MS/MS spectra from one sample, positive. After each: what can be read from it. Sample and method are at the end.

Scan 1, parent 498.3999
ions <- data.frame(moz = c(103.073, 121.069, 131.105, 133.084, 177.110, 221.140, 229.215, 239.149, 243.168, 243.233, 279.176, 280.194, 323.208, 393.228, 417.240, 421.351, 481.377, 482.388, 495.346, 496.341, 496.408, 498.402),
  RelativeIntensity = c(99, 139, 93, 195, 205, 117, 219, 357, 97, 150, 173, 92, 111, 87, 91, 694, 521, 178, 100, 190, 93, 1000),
  ann = c("C5H11O2+", NA, NA, "C6H13O3+", "C8H17O4+", "C10H21O5+", "C14H29O2+", "C10H23O6+", NA, "C15H31O2+", NA, NA, NA, NA, NA, "C23H49O6+ loss of C2H7NO2", "C25H53O8+ loss of NH3", NA, NA, NA, NA, "C25H56NO8+ (precursor)"))
Interpretation: Tentative composition C25H56NO8+. The call may need more than this one scan. (p = 0.60). It comes off at 6.3 min.
Structure candidates for C25H52O8 [M+NH4]+, most likely first: CCCCCCCCCCCOCCOCCOCCOCCOCCOCCOCCO (0.32); none of these (0.68)

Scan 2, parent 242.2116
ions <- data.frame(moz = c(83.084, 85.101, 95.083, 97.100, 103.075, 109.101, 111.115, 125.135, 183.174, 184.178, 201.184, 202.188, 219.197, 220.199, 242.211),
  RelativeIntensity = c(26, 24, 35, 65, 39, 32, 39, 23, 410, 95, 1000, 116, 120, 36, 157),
  ann = c(NA, NA, NA, "C7H13+", NA, NA, NA, NA, "C12H23O+ loss of C2H5NO", NA, "C12H25O2+ loss of C2H3N", NA, NA, NA, "C14H28NO2+ (precursor)"))
Interpretation: Tentative composition C14H28NO2+. (p = 0.87). It comes off at 6.3 min.

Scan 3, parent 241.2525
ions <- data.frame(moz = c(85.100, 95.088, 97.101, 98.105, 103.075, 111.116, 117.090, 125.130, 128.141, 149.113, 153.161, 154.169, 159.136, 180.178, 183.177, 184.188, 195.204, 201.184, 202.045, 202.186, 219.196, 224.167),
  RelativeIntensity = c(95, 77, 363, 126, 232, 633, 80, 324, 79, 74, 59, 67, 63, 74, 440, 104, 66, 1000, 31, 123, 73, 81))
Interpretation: Ion formula C16H33O+; adduct and structure open. This scan alone may not settle the call. Some main peaks are unassigned, so the spectrum may be mixed. It comes off at 6.3 min.

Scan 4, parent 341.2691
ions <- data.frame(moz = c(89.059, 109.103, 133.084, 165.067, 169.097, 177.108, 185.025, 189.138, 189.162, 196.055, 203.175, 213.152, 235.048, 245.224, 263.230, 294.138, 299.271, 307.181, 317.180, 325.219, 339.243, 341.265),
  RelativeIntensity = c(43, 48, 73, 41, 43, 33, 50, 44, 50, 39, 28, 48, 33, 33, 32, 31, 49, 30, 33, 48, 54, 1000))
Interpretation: Tentative composition C18H38NaO4+. Another ion of the same compound would help confirm this. It comes off at 6.8 min.

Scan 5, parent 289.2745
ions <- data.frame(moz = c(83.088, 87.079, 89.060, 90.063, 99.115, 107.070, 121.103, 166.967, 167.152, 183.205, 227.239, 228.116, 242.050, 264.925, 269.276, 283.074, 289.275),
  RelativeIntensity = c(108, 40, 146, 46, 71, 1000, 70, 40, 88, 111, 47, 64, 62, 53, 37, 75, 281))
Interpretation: Low-mass fragments fit 107.070 C4H11O3+, 99.115 C7H15+, 89.060 C4H9O2+. Tentative formulas, best first: C17H37O3+ 0.32. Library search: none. It comes off at 7.1 min.

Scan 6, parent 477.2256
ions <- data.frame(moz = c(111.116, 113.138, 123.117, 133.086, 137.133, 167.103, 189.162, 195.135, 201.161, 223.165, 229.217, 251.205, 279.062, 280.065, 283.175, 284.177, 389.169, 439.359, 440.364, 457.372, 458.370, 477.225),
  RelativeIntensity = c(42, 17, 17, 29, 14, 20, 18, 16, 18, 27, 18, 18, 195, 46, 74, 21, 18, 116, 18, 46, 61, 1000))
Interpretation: Low-mass fragments fit 123.117 C9H15+, 111.116 C8H15+. No confident formula. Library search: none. It comes off at 7.3 min.

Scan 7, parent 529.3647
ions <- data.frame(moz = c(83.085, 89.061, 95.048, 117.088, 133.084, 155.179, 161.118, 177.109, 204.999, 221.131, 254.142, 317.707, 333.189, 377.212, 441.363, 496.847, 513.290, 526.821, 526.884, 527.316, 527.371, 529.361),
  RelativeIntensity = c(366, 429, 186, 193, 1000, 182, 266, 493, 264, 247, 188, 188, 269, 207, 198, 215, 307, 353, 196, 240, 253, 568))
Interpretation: Low-mass fragments fit 155.179 C11H23+, 89.061 C4H9O2+, 83.085 C6H11+. Commonly read as 89.061 (polyethylene glycol unit), though other structures fit. No confident formula. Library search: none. It comes off at 7.7 min.

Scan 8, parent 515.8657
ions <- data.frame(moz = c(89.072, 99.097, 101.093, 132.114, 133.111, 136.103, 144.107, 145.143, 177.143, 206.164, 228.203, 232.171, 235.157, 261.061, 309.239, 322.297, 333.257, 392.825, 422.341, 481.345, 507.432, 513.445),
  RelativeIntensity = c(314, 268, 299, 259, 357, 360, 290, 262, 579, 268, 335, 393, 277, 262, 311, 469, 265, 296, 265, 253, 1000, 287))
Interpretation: Low-mass fragments fit 145.143 C6H17N4+, 132.114 C5H14N3O+, 89.072 C3H9N2O+. No confident formula. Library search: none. It comes off at 7.8 min.

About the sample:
Source: Homo sapiens
Instrument: maXis
Preparation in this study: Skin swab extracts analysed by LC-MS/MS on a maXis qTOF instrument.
Material: skin swab extract
Title: skin swabs
